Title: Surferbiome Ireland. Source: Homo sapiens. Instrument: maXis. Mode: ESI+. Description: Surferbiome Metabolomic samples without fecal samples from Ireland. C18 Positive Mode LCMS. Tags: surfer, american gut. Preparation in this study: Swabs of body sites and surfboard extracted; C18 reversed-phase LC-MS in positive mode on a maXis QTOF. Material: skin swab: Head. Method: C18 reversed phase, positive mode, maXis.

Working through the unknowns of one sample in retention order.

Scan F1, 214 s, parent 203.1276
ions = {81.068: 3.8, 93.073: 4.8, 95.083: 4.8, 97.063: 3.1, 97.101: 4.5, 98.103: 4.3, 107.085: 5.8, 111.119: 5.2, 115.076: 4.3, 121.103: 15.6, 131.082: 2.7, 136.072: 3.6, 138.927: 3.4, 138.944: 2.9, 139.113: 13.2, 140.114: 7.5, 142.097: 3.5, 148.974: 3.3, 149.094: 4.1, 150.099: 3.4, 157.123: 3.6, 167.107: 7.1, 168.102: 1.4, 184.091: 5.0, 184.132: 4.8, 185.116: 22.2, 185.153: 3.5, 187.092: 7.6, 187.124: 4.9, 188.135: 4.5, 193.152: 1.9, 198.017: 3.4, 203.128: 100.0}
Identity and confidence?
Ion formula C10H19O4+; adduct and structure open.

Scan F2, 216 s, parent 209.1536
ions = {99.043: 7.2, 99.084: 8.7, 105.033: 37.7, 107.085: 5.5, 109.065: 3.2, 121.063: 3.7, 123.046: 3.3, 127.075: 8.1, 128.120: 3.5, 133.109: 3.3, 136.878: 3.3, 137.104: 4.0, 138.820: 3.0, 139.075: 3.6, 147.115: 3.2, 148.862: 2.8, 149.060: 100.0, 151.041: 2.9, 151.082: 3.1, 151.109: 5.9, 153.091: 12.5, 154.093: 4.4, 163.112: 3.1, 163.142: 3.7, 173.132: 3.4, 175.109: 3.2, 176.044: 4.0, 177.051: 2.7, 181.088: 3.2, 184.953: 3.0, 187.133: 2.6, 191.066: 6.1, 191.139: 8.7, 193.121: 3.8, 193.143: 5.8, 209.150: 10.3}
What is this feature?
Tentative composition C13H21O2+. Much of the strong signal is not assigned to this ion.

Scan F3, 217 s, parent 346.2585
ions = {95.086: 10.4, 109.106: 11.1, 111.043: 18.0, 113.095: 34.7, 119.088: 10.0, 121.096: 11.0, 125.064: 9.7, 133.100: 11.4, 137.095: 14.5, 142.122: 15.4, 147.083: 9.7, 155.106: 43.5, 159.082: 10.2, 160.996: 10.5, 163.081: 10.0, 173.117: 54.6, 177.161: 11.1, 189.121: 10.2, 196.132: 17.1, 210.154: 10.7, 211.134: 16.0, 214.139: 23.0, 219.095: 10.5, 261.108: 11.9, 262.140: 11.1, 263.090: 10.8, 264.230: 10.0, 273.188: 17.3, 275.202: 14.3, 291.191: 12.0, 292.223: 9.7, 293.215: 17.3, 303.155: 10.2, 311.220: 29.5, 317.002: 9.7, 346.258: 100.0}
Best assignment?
Tentative composition C18H36NO5+. A better scan would help confirm this.

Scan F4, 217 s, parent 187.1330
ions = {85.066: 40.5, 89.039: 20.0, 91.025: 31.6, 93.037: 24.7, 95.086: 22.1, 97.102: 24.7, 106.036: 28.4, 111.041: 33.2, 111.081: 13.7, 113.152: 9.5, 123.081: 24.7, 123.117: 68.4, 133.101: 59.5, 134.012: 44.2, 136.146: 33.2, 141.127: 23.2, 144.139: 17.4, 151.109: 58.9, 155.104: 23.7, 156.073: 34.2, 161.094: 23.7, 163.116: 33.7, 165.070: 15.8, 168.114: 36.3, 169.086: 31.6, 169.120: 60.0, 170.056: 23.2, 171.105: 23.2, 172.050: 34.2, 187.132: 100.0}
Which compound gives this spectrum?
C10H19O3+; most likely C10H18O3 as [M+H]+. No structure assigned.

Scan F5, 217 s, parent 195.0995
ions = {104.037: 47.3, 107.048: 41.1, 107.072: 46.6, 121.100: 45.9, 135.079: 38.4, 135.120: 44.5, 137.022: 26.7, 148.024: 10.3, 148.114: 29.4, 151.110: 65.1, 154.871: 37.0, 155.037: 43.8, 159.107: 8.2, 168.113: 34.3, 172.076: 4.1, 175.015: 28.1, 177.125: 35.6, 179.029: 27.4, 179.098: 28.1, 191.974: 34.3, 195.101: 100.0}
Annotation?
Mass differences fit CO2 to 151.110, C2H4O2 to 135.079.

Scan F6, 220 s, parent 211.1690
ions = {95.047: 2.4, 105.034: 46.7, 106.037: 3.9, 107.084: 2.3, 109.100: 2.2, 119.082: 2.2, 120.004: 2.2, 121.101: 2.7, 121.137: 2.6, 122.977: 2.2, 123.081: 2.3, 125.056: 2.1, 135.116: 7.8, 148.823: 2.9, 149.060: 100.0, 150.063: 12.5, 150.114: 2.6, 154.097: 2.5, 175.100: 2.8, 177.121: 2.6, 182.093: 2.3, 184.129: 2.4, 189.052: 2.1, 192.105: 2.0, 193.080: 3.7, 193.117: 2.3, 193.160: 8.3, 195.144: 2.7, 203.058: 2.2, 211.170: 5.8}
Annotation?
Ion formula C13H23O2+; adduct and structure open. A better scan would help confirm this. Much of the strong signal is not assigned to this ion.

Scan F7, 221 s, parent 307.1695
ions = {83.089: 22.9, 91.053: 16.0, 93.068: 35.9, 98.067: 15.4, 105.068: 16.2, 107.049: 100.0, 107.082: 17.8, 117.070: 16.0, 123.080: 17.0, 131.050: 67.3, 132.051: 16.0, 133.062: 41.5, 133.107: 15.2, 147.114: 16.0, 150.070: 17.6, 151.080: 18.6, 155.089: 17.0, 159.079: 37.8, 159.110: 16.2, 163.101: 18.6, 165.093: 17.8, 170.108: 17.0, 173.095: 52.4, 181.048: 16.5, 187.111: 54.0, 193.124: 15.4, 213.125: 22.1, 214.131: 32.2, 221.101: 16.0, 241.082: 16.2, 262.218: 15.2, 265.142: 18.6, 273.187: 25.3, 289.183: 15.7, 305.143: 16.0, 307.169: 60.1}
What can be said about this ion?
Tentative composition C21H23O2+. Much of the strong signal is not assigned to this ion.

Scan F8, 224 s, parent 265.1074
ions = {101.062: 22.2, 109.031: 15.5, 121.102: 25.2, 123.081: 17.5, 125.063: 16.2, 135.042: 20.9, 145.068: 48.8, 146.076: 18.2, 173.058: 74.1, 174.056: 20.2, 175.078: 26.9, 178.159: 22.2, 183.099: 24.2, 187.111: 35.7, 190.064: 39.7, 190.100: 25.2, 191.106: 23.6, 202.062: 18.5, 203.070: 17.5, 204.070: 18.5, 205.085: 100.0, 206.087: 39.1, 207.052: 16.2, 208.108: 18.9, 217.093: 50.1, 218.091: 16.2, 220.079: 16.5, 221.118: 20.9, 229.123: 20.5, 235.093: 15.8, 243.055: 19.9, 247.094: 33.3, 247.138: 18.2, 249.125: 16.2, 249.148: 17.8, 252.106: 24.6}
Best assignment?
Ion formula C14H17O5+; adduct and structure open.
